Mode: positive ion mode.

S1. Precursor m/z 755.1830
strong (>30%): 443.0757 [C25H15O8+] 473.0865 [C26H17O9+] 605.1284 [C31H25O13+] 635.1389 [C32H27O14+] 659.1394 [C34H27O14+] 719.1590 [C36H31O16+]
medium (5-30%): 445.0915 [C25H17O8+] 447.1064 [C25H19O8+] 469.0924 [C27H17O8+] 491.0952 497.0900 511.1008 [C29H19O9+] 539.0981 557.1124 [C23H25O16+] 617.1298 [C32H25O13+] 689.1498 [C35H29O15+] 701.1506 [C36H29O15+] 737.1693 [C36H33O17+]
Best ion formula, uncertain: C36H35O18+. (p = 0.51). tR 1.9 min.

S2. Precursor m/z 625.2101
strong (>30%): 625.2092 [precursor]
medium (5-30%): 203.0521 [C6H12NaO6+] 205.0484 266.0761 [C11H15NaO6+•] 267.0830 [C11H16NaO6+] 334.7887 415.1358 [C20H24NaO8+]
weak (<5%): 82.9160 99.9476 201.0358 334.7512 334.8416 445.1500
Best ion formula, uncertain: C27H38NaO15+. This ion alone may not settle the call. (p = 0.56). tR 3.4 min.

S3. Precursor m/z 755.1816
strong (>30%): 415.0815 [C24H15O7+] 443.0759 [C25H15O8+] 445.0921 [C25H17O8+] 473.0862 [C26H17O9+] 497.0883 [C28H17O9+] 605.1311 [C31H25O13+] 635.1393 [C32H27O14+] 659.1381 [C34H27O14+]
medium (5-30%): 447.1063 [C25H19O8+] 469.0931 [C27H17O8+] 491.0974 [C26H19O10+] 499.1039 [C28H19O9+] 511.1006 [C29H19O9+] 539.0947 617.1317 [C32H25O13+] 701.1477 [C36H29O15+] 719.1617 [C36H31O16+] 747.5139
Best ion formula, uncertain: C36H35O18+. (p = 0.51). tR 3.5 min.

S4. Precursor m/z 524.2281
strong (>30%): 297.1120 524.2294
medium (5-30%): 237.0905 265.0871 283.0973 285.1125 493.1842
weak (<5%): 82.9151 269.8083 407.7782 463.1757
Tentative formulas, best first: C29H34NO8+ 0.81. Under C29H34NO8+: assigned ions: 493.1842 C28H29O8+, 463.1757 C27H27O7+, 297.1120 C18H17O4+, 285.1125 C17H17O4+, 283.0973 C17H15O4+, 265.0871 C17H13O3+, 237.0905 C16H13O2+. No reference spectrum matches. tR 3.7 min.

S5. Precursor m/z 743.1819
strong (>30%): 163.0389 [C9H7O3+] 443.0971 [C22H19O10+]
medium (5-30%): 325.0926 [C15H17O8+] 353.0656 [C19H13O7+] 371.0766 [C19H15O8+] 383.0758 [C20H15O8+] 395.0748 [C21H15O8+] 401.0861 [C20H17O9+] 407.0758 [C22H15O8+] 419.0993 425.0877 [C22H17O9+] 461.1080 [C22H21O11+] 467.0996 473.1080 [C23H21O11+] 485.1027 515.1003 563.1426 587.1185
Best ion formula, uncertain: C35H35O18+. (p = 0.63). tR 4.4 min.
Chance of each structure for C35H34O18 [M+H]+: O=C(C=Cc1ccc(O)c(O)c1)OCC1OC(Oc2cc3c(O)cc(=O)cc-3oc2-c2ccc(O)c(O)c2)C(OC2OCC(O)C(O)C2O)C(O)C1O 14% | other 86%

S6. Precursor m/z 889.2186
strong (>30%): 163.0389 [C9H7O3+]
medium (5-30%): 217.0493 [C12H9O4+] 277.0702 [C14H13O6+] 295.0826 [C14H15O7+] 325.0925 [C15H17O8+] 337.0705 [C19H13O6+] 499.1039 [C28H19O9+] 565.1364 [C29H25O12+] 589.1329 [C31H25O12+] 607.1429 [C31H27O13+]
weak (<5%): 313.0697 [C17H13O6+] 445.1128 [C22H21O10+] 769.1717
Best ion formula, uncertain: C44H41O20+. (p = 0.80). tR 4.8 min.

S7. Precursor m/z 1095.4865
strong (>30%): 85.0289 [C4H5O2+] 105.0186 [C3H5O4+] 127.0390 145.0493 231.0500 [C9H11O7+] 273.0606 [C11H13O8+] 337.2520 [C24H33O+] 355.2629 [C24H35O2+] 363.0911 [C14H19O11+] 391.2835 [C24H39O4+]
medium (5-30%): 97.0288 [C5H5O2+] 109.0287 [C6H5O2+] 189.0392 [C7H9O6+] 213.0389 [C9H9O6+] 223.0603 [C11H11O5+] 249.0604 [C9H13O8+] 297.2209 [C21H29O+] 345.0824 [C14H17O10+]
Best ion formula, uncertain: C50H79O26+. (p = 0.62). tR 4.9 min.

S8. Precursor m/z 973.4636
strong (>30%): 85.0289 [C4H5O2+] 97.0288 [C5H5O2+] 105.0185 [C3H5O4+] 127.0390 145.0495 231.0497 [C9H11O7+] 273.0598 [C11H13O8+] 295.2417 [C22H31+]
medium (5-30%): 109.0286 [C6H5O2+] 189.0394 [C7H9O6+] 213.0395 [C9H9O6+] 223.0599 [C11H11O5+] 241.0704 [C11H13O6+] 249.0605 [C9H13O8+] 345.0815 [C14H17O10+] 363.0919 [C14H19O11+] 377.2835 [C27H37O+] 395.2943 [C27H39O2+]
Ion C47H73O21+, likely [M+H]+ of C47H72O21; structure open. (p = 0.85). tR 5.0 min.

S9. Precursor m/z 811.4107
strong (>30%): 85.0288 [C4H5O2+] 97.0286 [C5H5O2+] 105.0184 [C3H5O4+] 127.0390 145.0495 231.0497 [C9H11O7+] 273.0603 [C11H13O8+] 295.2419 [C22H31+] 377.2829 [C27H37O+] 395.2935 [C27H39O2+]
medium (5-30%): 85.0651 [C5H9O+] 107.0858 [C8H11+] 109.0284 [C6H5O2+] 201.1634 223.0597 [C11H11O5+] 313.2523 [C22H33O+] 345.0818 [C14H17O10+] 413.3048 [C27H41O3+]
Ion C41H63O16+, likely [M+H]+ of C41H62O16; structure open. (p = 0.78). tR 5.0 min.

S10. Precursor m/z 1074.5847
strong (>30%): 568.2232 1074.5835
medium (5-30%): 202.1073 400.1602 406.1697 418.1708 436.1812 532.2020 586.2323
Best ion formula, uncertain: C53H88NO21+. This ion alone may not settle the call. Much of the strong signal is not assigned to this ion. tR 5.1 min.

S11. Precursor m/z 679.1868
strong (>30%): 271.0599 [C15H11O5+]
medium (5-30%): 433.1129 [C21H21O10+] 475.1234 [C23H23O11+]
Ion C31H35O17+, likely [M+H]+ of C31H34O17; structure open. (p = 0.78). tR 5.2 min.
Chance of each structure for C31H34O17 [M+H]+: Apigenin 7-(4'',6''-diacetylalloside)-4'-alloside, CC(=O)OCC1OC(Oc2cc(O)c3c(=O)cc(-c4ccc(OC5OC(CO)C(O)C(O)C5O)cc4)oc3c2)C(O)C(O)C1OC(C)=O 37% | CC(=O)OCC1OC(Oc2cc(OC3OC(COC(C)=O)C(O)C(O)C3O)c3c(=O)c(-c4ccc(O)cc4)coc3c2)C(O)C(O)C1O 16% | other 47%

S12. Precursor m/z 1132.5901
strong (>30%): 128.0707 464.1762 [C19H30NO12+] 494.1868 [C20H32NO13+] 626.2286 [C25H40NO17+]
medium (5-30%): 188.0915 [C8H14NO4+] 296.1127 [C14H18NO6+] 314.1227 [C14H20NO7+] 332.1339 [C14H22NO8+] 458.1656 [C20H28NO11+] 476.1749 [C20H30NO12+] 572.1962 590.2064 644.2383 [C25H42NO18+] 1132.5826 [precursor]
weak (<5%): 187.0603 [C8H11O5+]
Best ion formula, uncertain: C55H90NO23+. (p = 0.63). tR 5.2 min.

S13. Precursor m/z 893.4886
strong (>30%): 85.0289 [C4H5O2+] 97.0289 [C5H5O2+] 115.0391 [C5H7O3+] 127.0391 133.0496 [C5H9O4+] 145.0495 147.1168 163.0600 [C6H11O5+] 419.3309 [C30H43O+] 437.3405 [C30H45O2+]
medium (5-30%): 69.0341 [C4H5O+] 73.0290 [C3H5O2+] 109.1015 [C8H13+] 159.1167 259.0811 [C11H15O7+] 361.2897 [C27H37+] 401.3210 [C30H41+] 893.4940 [precursor]
Best ion formula, uncertain: C47H73O16+. (p = 0.84). tR 5.3 min.

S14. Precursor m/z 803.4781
strong (>30%): 83.0497 [C5H7O+] 99.0808 [C6H11O+] 159.1167 161.1324 259.2055 [C18H27O+] 281.2261 [C21H29+] 287.2364 [C20H31O+] 299.2369 [C21H31O+] 317.2473 [C21H33O2+] 365.2837 [C26H37O+] 375.2892 [C24H39O3+] 383.2941 [C26H39O2+] 401.3051 [C26H41O3+] 419.3169 [C26H43O4+] 437.3414 [C30H45O2+] 455.3517 [C30H47O3+] 473.3626 [C30H49O4+] 491.3737 [C30H51O5+]
Ion C41H71O15+, likely [M+H]+ of C41H70O15; structure open. (p = 0.86). tR 5.3 min.

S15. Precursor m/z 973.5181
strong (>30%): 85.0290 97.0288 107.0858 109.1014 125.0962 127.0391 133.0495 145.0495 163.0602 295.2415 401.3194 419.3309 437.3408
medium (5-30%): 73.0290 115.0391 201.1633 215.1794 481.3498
Small ions: 163.0602 C6H11O5+, 125.0962 C8H13O+, 115.0391 C5H7O3+, 109.1014 C8H13+, 107.0858 C8H11+, 97.0288 C5H5O2+, 85.0290 C4H5O2+, 73.0290 C3H5O2+. Formula: undetermined. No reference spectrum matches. tR 5.4 min.

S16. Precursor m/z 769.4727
strong (>30%): 127.1119 [C8H15O+] 143.1067 [C8H15O2+] 421.3461 [C30H45O+] 439.3575 [C30H47O2+]
medium (5-30%): 85.0290 [C4H5O2+] 97.0289 [C5H5O2+] 109.1015 [C8H13+] 125.0964 [C8H13O+] 133.0497 [C5H9O4+] 141.1273 [C9H17O+] 145.0494 173.1329 185.1326 [C14H17+] 187.1483 189.1635 [C14H21+] 205.1584 [C14H21O+] 409.3468 [C29H45O+] 457.3676 [C30H49O3+]
Ion C41H69O13+, likely [M+H]+ of C41H68O13; structure open. (p = 0.71). tR 5.5 min.

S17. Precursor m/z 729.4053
strong (>30%): 381.2775 [C26H37O2+] 399.2890 [C26H39O3+] 417.2994 [C26H41O4+]
medium (5-30%): 85.0287 [C4H5O2+] 107.0859 [C8H11+] 109.1015 [C8H13+] 111.0807 [C7H11O+] 127.0755 [C7H11O2+] 133.0496 [C5H9O4+] 153.0912 [C9H13O2+] 159.1175 179.1432 [C12H19O+] 259.2056 [C18H27O+] 273.2220 [C19H29O+] 277.2150 291.2321 [C19H31O2+] 341.2496 373.2723
Best ion formula, uncertain: C37H61O14+. (p = 0.78). tR 5.5 min.

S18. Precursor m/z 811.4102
strong (>30%): 85.0290 [C4H5O2+] 97.0289 [C5H5O2+] 105.0185 [C3H5O4+] 127.0391 145.0495 231.0497 [C9H11O7+] 273.0602 [C11H13O8+] 295.2418 [C22H31+] 377.2834 [C27H37O+] 395.2942 [C27H39O2+]
medium (5-30%): 85.0652 [C5H9O+] 107.0857 [C8H11+] 109.0286 [C6H5O2+] 201.1638 249.0605 [C9H13O8+] 313.2522 [C22H33O+] 345.0815 [C14H17O10+] 413.3051 [C27H41O3+]
Ion C41H63O16+, likely [M+H]+ of C41H62O16; structure open. (p = 0.79). tR 5.6 min.

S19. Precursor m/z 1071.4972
strong (>30%): 1071.4973 [precursor]
medium (5-30%): 255.0472 [C9H12NaO7+] 287.0371 [C9H12NaO9+] 583.1484 855.3594 [C39H60NaO19+] 1027.5078 [C49H80NaO21+] 1039.4700 [C49H76NaO22+] 1053.4857 [C50H78NaO22+]
weak (<5%): 201.0363 [C6H10NaO6+] 521.1458 539.1573 565.1390 856.3702 911.4006 955.4139 [C44H68NaO21+] 967.4515 995.4818 1009.4896 [C47H77O23+]
Best ion formula, uncertain: C50H80NaO23+. (p = 0.65). tR 5.6 min.

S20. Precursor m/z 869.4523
strong (>30%): 81.0705 [C6H9+] 85.0289 [C4H5O2+] 95.0859 [C7H11+] 97.0288 [C5H5O2+] 105.0185 [C3H5O4+] 107.0858 [C8H11+] 109.0287 [C6H5O2+] 109.1014 [C8H13+] 121.1014 125.0963 [C8H13O+] 127.0391 145.0493 145.1010 147.1166 159.1167 161.1323 173.1324 231.0498 [C9H11O7+]
Best ion formula, uncertain: C44H69O17+. (p = 0.81). tR 5.7 min.

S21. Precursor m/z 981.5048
strong (>30%): 85.0289 [C4H5O2+] 97.0288 [C5H5O2+] 105.0185 [C3H5O4+] 127.0390 145.0494 231.0496 [C9H11O7+] 273.0602 [C11H13O8+] 421.3456 [C30H45O+]
medium (5-30%): 109.0285 [C6H5O2+] 201.1635 213.0392 [C9H9O6+] 215.1797 [C16H23+] 223.0598 [C11H11O5+] 249.0604 [C9H13O8+] 345.0811 [C14H17O10+] 363.3038 [C27H39+] 403.3352 [C30H43+] 439.3562 [C30H47O2+]
Best ion formula, uncertain: C50H77O19+. (p = 0.87). tR 5.8 min.

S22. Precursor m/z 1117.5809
strong (>30%): 127.0390 187.0600 [C8H11O5+] 205.0704 [C8H13O6+] 421.3464 [C30H45O+] 439.3566 [C30H47O2+]
medium (5-30%): 85.0289 [C4H5O2+] 109.0287 [C6H5O2+] 109.1014 [C8H13+] 145.0495 169.0495 [C8H9O4+] 203.1432 [C14H19O+] 217.1947 [C16H25+] 363.3040 [C27H39+] 403.3350 [C30H43+] 565.3877 583.3987 601.4089 619.4191 [C36H59O8+]
Ion C55H89O23+, likely [M+H]+ of C55H88O23; structure open. Class: Prenol lipids. (p = 0.84). tR 5.8 min.

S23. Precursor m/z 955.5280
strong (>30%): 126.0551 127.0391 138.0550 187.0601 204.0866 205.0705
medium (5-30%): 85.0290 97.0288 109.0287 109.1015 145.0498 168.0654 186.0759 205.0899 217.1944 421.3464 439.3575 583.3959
Small ions: 168.0654 C8H10NO3+, 138.0550 C7H8NO2+, 126.0551 C6H8NO2+, 109.1015 C8H13+, 109.0287 C6H5O2+, 97.0288 C5H5O2+, 85.0290 C4H5O2+. Formula: undetermined. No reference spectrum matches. tR 5.8 min.

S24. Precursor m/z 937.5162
strong (>30%): 85.0290 [C4H5O2+] 109.0286 [C6H5O2+] 127.0391 187.0599 [C8H11O5+] 205.0705 [C8H13O6+] 421.3470 [C30H45O+]
medium (5-30%): 69.0342 [C4H5O+] 97.0291 [C5H5O2+] 103.0391 [C4H7O3+] 109.1015 [C8H13+] 145.0497 169.0496 [C8H9O4+] 201.1640 215.1791 [C16H23+] 247.0816 [C10H15O7+] 363.3031 403.3344 439.3565 [C30H47O2+]
Best ion formula, uncertain: C49H77O17+. (p = 0.60). tR 5.8 min.

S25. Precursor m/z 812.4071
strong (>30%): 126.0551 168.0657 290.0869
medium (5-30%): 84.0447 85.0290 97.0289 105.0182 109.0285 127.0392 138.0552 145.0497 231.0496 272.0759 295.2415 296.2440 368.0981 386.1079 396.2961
Small ions: 168.0657 C8H10NO3+, 138.0552 C7H8NO2+, 126.0551 C6H8NO2+, 109.0285 C6H5O2+, 105.0182 C3H5O4+, 97.0289 C5H5O2+, 85.0290 C4H5O2+, 84.0447 C4H6NO+. Formula: undetermined. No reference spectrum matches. tR 5.8 min.

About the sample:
Organism or sample type: Thalictrum dioicum
Mass spectrometer: Orbitrap Fusion
Material: leaf
Setting: botanical garden, adult live plants
Dataset: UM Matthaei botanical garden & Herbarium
